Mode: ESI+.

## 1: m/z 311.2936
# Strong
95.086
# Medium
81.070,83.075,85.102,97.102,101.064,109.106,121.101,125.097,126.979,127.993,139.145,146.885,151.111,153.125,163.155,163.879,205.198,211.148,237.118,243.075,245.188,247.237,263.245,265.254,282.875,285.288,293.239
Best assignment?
Ion formula probably C20H39O2+. The call may need more than this one scan. Some main peaks are unassigned, so the spectrum may be mixed. RT = 10.7 min

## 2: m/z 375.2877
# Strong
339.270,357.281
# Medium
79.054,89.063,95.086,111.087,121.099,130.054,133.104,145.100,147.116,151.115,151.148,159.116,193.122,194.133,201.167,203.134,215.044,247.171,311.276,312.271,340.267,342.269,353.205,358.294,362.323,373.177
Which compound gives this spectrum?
Small ions: 159.116 C12H15+, 151.148 C11H19+, 147.116 C11H15+, 95.086 C7H11+, 79.054 C6H7+. No confident formula. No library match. RT = 11.7 min

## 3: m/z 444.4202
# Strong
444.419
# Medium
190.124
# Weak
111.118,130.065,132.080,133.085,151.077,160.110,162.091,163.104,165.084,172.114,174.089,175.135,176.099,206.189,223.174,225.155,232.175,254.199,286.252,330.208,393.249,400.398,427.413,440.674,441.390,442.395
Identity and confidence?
Ion formula probably C30H54NO+. RT = 12.0 min

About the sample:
Sample origin: Homo sapiens
Acquired on: maXis
Study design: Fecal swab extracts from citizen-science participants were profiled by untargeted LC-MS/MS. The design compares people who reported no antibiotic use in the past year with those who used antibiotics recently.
Sample: material: feces (swab extract); extract: 90% ethanol; method: RP C18 LC-MS/MS positive, maXis qTOF
Study: AMG 500 antibiotics 09222016
Keywords: Fecal, American Gut, antibiotic
